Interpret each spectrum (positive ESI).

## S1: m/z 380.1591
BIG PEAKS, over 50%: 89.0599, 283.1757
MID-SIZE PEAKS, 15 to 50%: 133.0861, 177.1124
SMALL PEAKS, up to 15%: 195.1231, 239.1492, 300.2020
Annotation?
[M+NH4]+ of C12H26O10S; best candidate, uncertain: O=S(=O)(O)OCCOCCOCCOCCOCCOCCO. Class: Organic sulfuric acids and derivatives. Observed at 144 s.
Possible structures for C12H26O10S [M+NH4]+ (probability): O=S(=O)(O)OCCOCCOCCOCCOCCOCCO, p=63%; not listed, p=37%

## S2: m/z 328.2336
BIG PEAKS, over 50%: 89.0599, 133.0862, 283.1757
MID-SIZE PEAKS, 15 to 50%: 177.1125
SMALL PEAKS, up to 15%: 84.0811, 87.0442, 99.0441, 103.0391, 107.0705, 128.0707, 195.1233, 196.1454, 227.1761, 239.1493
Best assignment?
Peaks explained: 283.1757 C12H27O7+, 177.1125 C8H17O4+, 89.0599 C4H9O2+. [M+NH4]+ of C14H30O7; best candidate, uncertain: CCOCCOCCOCCOCCOCCOCCO. Class: Organooxygen compounds. Observed at 144 s.
Possible structures for C14H30O7 [M+NH4]+ (probability): CCOCCOCCOCCOCCOCCOCCO, p=61%; not listed, p=39%

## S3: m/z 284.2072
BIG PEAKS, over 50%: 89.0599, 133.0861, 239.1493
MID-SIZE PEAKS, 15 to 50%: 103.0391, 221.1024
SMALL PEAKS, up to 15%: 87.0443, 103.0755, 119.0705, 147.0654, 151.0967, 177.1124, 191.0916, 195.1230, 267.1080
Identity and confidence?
Likely formula C12H26O6 ([M+NH4]+, ion C12H30NO6+). Observed at 145 s.

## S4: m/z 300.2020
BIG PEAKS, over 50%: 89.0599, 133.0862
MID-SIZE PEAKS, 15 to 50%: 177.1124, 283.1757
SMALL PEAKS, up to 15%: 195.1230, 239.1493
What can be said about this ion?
[M+NH4]+ of C12H26O7, probably Hexaethylene glycol, OCCOCCOCCOCCOCCOCCO. Class: Organooxygen compounds. Observed at 146 s.
Possible structures for C12H26O7 [M+NH4]+ (probability): Hexaethylene glycol, OCCOCCOCCOCCOCCOCCO, p=77%; not listed, p=23%

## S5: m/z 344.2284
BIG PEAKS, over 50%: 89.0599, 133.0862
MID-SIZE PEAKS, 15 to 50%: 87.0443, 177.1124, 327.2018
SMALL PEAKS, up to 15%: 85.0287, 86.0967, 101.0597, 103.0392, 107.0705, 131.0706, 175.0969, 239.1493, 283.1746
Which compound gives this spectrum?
[M+NH4]+ of C14H30O8; best candidate, uncertain: heptaethylene glycol, OCCOCCOCCOCCOCCOCCOCCO. Observed at 148 s.
Possible structures for C14H30O8 [M+NH4]+ (probability): heptaethylene glycol, OCCOCCOCCOCCOCCOCCOCCO, p=55%; not listed, p=45%

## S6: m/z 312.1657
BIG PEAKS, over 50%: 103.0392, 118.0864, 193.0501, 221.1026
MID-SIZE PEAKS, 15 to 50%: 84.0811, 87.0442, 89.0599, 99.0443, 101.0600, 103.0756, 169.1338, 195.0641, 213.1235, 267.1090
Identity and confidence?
Main product ions: 221.1026 C9H17O6+, 103.0756 C5H11O2+, 103.0392 C4H7O3+, 87.0442 C4H7O2+. Tentative composition C12H26NO8+. Observed at 148 s.

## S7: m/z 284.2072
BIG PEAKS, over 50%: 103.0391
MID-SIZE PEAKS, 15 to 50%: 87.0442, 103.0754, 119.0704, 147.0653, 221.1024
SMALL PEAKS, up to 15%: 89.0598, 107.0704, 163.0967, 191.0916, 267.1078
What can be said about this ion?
Tentative composition C12H30NO6+. Observed at 152 s.

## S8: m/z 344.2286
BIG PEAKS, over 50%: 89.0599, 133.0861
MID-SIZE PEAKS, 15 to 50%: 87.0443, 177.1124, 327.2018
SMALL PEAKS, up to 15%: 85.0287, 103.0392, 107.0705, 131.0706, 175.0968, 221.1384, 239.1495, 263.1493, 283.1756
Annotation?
[M+NH4]+ of C14H30O8; best candidate, uncertain: heptaethylene glycol, OCCOCCOCCOCCOCCOCCOCCO. Class: Organooxygen compounds. Observed at 159 s.
Possible structures for C14H30O8 [M+NH4]+ (probability): heptaethylene glycol, OCCOCCOCCOCCOCCOCCOCCO, p=56%; not listed, p=44%

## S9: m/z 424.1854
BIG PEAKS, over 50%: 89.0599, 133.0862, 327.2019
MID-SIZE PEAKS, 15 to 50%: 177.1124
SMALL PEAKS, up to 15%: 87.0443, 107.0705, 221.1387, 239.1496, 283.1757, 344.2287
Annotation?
Fragment formulas: 327.2019 C14H31O8+, 239.1496 C10H23O6+, 177.1124 C8H17O4+, 89.0599 C4H9O2+. [M+NH4]+ of C14H30O11S; best candidate, uncertain: O=S(=O)(O)OCCOCCOCCOCCOCCOCCOCCO. Class: Organic sulfuric acids and derivatives. Observed at 160 s.
Possible structures for C14H30O11S [M+NH4]+ (probability): O=S(=O)(O)OCCOCCOCCOCCOCCOCCOCCO, p=69%; not listed, p=31%

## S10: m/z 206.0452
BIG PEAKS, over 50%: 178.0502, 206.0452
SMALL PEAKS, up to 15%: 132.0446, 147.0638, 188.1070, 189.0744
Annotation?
[M+H]+ of C10H7NO4, probably xanthurenic acid, O=C(O)c1cc(O)c2cccc(O)c2n1. Class: Quinolines and derivatives. Observed at 162 s.
Possible structures for C10H7NO4 [M+H]+ (probability): xanthurenic acid, O=C(O)c1cc(O)c2cccc(O)c2n1, p=72%; not listed, p=28%

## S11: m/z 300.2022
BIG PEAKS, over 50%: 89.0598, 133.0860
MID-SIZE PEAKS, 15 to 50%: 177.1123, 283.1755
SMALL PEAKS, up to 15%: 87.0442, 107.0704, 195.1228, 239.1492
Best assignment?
[M+NH4]+ of C12H26O7, probably Hexaethylene glycol, OCCOCCOCCOCCOCCOCCO. Observed at 165 s.
Possible structures for C12H26O7 [M+NH4]+ (probability): Hexaethylene glycol, OCCOCCOCCOCCOCCOCCO, p=77%; not listed, p=23%

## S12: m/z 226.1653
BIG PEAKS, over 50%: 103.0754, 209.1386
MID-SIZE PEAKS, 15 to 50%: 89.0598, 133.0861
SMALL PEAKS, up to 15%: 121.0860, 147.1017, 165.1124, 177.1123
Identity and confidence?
[M+NH4]+ of C9H20O5, probably COCCOCCOCCOCCO. Observed at 165 s.
Possible structures for C9H20O5 [M+NH4]+ (probability): COCCOCCOCCOCCO, p=81%; not listed, p=19%

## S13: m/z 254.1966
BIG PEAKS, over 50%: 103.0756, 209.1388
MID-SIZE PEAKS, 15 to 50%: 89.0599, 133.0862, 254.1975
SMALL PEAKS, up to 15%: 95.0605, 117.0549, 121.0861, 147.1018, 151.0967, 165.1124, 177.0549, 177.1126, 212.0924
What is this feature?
Fragment formulas: 209.1388 C9H21O5+, 103.0756 C5H11O2+. Likely formula C11H24O5 ([M+NH4]+, ion C11H28NO5+). Class: Organooxygen compounds. Observed at 165 s.
Possible structures for C11H24O5 [M+NH4]+ (probability): 1-[2-[2-(2-ethoxyethoxy)ethoxy]ethoxy]-2-methoxyethane, CCOCCOCCOCCOCCOC, p=21%; not listed, p=79%

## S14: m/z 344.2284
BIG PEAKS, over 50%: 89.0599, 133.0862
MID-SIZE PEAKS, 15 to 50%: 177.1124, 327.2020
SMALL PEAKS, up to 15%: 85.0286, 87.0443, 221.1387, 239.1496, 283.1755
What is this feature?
Fragments: 327.2020 C14H31O8+, 177.1124 C8H17O4+, 89.0599 C4H9O2+, 87.0443 C4H7O2+. [M+NH4]+ of C14H30O8; best candidate, uncertain: heptaethylene glycol, OCCOCCOCCOCCOCCOCCOCCO. Class: Organooxygen compounds. Observed at 166 s.
Possible structures for C14H30O8 [M+NH4]+ (probability): heptaethylene glycol, OCCOCCOCCOCCOCCOCCOCCO, p=56%; not listed, p=44%

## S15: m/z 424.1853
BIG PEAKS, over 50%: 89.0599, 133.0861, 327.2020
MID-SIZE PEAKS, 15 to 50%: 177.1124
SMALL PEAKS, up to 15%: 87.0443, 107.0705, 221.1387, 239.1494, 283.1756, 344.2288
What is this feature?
Fragment formulas: 327.2020 C14H31O8+, 177.1124 C8H17O4+, 89.0599 C4H9O2+. [M+NH4]+ of C14H30O11S; best candidate, uncertain: O=S(=O)(O)OCCOCCOCCOCCOCCOCCOCCO. Class: Organic sulfuric acids and derivatives. Observed at 167 s.
Possible structures for C14H30O11S [M+NH4]+ (probability): O=S(=O)(O)OCCOCCOCCOCCOCCOCCOCCO, p=69%; not listed, p=31%

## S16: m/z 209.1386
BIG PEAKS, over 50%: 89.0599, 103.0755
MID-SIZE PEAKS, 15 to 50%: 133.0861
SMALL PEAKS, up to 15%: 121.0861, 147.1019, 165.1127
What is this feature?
Peaks explained: 147.1019 C7H15O3+, 103.0755 C5H11O2+, 89.0599 C4H9O2+. [M+H]+ of C9H20O5, probably COCCOCCOCCOCCO. Class: Organooxygen compounds. Observed at 170 s.
Possible structures for C9H20O5 [M+H]+ (probability): COCCOCCOCCOCCO, p=82%; not listed, p=18%

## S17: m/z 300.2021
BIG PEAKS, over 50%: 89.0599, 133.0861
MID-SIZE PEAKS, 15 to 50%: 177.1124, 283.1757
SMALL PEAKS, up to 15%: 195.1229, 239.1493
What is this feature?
[M+NH4]+ of C12H26O7, probably Hexaethylene glycol, OCCOCCOCCOCCOCCOCCO. Class: Organooxygen compounds. Observed at 171 s.
Possible structures for C12H26O7 [M+NH4]+ (probability): Hexaethylene glycol, OCCOCCOCCOCCOCCOCCO, p=77%; not listed, p=23%

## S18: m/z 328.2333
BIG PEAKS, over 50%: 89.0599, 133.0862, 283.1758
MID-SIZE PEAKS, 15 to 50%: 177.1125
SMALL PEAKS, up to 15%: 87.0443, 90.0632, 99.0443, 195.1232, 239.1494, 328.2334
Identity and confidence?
[M+NH4]+ of C14H30O7; best candidate, uncertain: CCOCCOCCOCCOCCOCCOCCO. Observed at 171 s.
Possible structures for C14H30O7 [M+NH4]+ (probability): CCOCCOCCOCCOCCOCCOCCO, p=63%; not listed, p=37%

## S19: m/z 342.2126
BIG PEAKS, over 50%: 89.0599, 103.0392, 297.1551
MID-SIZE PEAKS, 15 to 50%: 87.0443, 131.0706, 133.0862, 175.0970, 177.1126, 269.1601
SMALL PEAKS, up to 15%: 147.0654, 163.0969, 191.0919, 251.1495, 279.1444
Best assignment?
Tentatively CCOC(=O)COCCOCCOCCOCCOCCO or a related isomer (C14H28O8, [M+NH4]+). Observed at 171 s.
Possible structures for C14H28O8 [M+NH4]+ (probability): CCOC(=O)COCCOCCOCCOCCOCCO, p=42%; not listed, p=58%

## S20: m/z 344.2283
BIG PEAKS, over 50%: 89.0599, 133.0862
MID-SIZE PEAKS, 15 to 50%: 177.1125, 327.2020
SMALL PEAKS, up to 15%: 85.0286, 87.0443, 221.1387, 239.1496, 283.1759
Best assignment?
[M+NH4]+ of C14H30O8; best candidate, uncertain: heptaethylene glycol, OCCOCCOCCOCCOCCOCCOCCO. Class: Organooxygen compounds. Observed at 172 s.
Possible structures for C14H30O8 [M+NH4]+ (probability): heptaethylene glycol, OCCOCCOCCOCCOCCOCCOCCO, p=56%; not listed, p=44%

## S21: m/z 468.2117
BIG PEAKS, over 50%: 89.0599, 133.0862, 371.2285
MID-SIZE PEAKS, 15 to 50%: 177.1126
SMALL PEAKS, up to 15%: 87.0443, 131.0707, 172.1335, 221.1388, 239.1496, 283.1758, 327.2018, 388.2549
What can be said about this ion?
Fragments: 371.2285 C16H35O9+, 283.1758 C12H27O7+, 177.1126 C8H17O4+, 172.1335 C9H18NO2+, 89.0599 C4H9O2+, 87.0443 C4H7O2+. [M+NH4]+ of C16H34O12S; best candidate, uncertain: O=S(=O)(O)OCCOCCOCCOCCOCCOCCOCCOCCO. Class: Organic sulfuric acids and derivatives. Observed at 176 s.
Possible structures for C16H34O12S [M+NH4]+ (probability): O=S(=O)(O)OCCOCCOCCOCCOCCOCCOCCOCCO, p=66%; not listed, p=34%

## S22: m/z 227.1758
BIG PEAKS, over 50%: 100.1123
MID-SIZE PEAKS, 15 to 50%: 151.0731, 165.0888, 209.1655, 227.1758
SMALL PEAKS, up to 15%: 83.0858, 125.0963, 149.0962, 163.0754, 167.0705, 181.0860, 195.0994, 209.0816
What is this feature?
[M+H]+ of C12H22N2O2; best candidate, uncertain: 1,8-diazacyclotetradecane-2,7-dione, O=C1CCCCC(=O)NCCCCCCN1. Observed at 177 s.
Possible structures for C12H22N2O2 [M+H]+ (probability): 1,8-diazacyclotetradecane-2,7-dione, O=C1CCCCC(=O)NCCCCCCN1, p=58%; not listed, p=42%

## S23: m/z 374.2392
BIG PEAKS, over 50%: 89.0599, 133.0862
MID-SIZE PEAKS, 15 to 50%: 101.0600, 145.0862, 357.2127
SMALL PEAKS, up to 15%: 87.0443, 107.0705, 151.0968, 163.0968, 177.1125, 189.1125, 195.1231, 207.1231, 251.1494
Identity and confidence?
Tentatively 1,3-bis[2-[2-(2-hydroxyethoxy)ethoxy]ethoxy]propan-2-ol, OCCOCCOCCOCC(O)COCCOCCOCCO or a related isomer (C15H32O9, [M+NH4]+). Class: Glycerolipids. Observed at 178 s.
Possible structures for C15H32O9 [M+NH4]+ (probability): 1,3-bis[2-[2-(2-hydroxyethoxy)ethoxy]ethoxy]propan-2-ol, OCCOCCOCCOCC(O)COCCOCCOCCO, p=32%; OCCOCCOCC(COCCOCCO)OCCOCCO, p=7%; OCCOCCOCCOCCOCCOCCOCC(O)CO, p=4%; not listed, p=57%

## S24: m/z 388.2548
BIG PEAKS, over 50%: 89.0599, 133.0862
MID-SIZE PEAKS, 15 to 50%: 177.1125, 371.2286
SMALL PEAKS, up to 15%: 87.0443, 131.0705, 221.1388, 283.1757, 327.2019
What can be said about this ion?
[M+NH4]+ of C16H34O9; best candidate, uncertain: Octaethylene glycol, OCCOCCOCCOCCOCCOCCOCCOCCO. Class: Organooxygen compounds. Observed at 179 s.
Possible structures for C16H34O9 [M+NH4]+ (probability): Octaethylene glycol, OCCOCCOCCOCCOCCOCCOCCOCCO, p=59%; not listed, p=41%

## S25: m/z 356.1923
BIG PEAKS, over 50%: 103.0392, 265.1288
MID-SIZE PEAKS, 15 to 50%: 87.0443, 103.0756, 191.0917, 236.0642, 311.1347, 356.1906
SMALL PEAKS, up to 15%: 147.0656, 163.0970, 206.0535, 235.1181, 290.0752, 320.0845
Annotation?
[M+NH4]+ of C14H26O9; best candidate, uncertain: CCOC(=O)COCCOCCOCCOCCOCC(=O)O. Class: Carboxylic acids and derivatives. Observed at 179 s.
Possible structures for C14H26O9 [M+NH4]+ (probability): CCOC(=O)COCCOCCOCCOCCOCC(=O)O, p=67%; not listed, p=33%

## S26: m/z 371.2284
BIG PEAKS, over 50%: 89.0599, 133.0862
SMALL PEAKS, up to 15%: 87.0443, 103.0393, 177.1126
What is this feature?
[M+H]+ of C16H34O9; best candidate, uncertain: Octaethylene glycol, OCCOCCOCCOCCOCCOCCOCCOCCO. Class: Organooxygen compounds. Observed at 179 s.
Possible structures for C16H34O9 [M+H]+ (probability): Octaethylene glycol, OCCOCCOCCOCCOCCOCCOCCOCCO, p=70%; not listed, p=30%

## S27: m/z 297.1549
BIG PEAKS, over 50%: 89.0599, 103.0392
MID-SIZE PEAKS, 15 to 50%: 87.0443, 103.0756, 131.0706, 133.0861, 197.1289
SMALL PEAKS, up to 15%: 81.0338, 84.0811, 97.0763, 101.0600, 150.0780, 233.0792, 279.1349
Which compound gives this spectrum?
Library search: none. Formula: undetermined. Low-mass fragments fit 103.0392 C4H7O3+, 89.0599 C4H9O2+, 87.0443 C4H7O2+. Commonly read as 89.0599 (polyethylene glycol unit), though other structures fit. Observed at 182 s.

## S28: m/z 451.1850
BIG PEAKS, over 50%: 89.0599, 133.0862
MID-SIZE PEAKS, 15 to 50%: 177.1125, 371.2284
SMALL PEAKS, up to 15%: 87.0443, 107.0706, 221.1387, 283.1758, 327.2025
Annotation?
[M+H]+ of C16H34O12S; best candidate, uncertain: O=S(=O)(O)OCCOCCOCCOCCOCCOCCOCCOCCO. Class: Organic sulfuric acids and derivatives. Observed at 184 s.
Possible structures for C16H34O12S [M+H]+ (probability): O=S(=O)(O)OCCOCCOCCOCCOCCOCCOCCOCCO, p=52%; not listed, p=48%

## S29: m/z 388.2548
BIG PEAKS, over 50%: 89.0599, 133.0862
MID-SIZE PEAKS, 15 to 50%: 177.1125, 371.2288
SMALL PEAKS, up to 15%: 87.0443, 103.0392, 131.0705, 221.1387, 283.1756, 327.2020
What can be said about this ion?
[M+NH4]+ of C16H34O9; best candidate, uncertain: Octaethylene glycol, OCCOCCOCCOCCOCCOCCOCCOCCO. Observed at 185 s.
Possible structures for C16H34O9 [M+NH4]+ (probability): Octaethylene glycol, OCCOCCOCCOCCOCCOCCOCCOCCO, p=59%; not listed, p=41%

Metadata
Source given for the study: environmental samples
Mass spectrometer: Q Exactive
Material: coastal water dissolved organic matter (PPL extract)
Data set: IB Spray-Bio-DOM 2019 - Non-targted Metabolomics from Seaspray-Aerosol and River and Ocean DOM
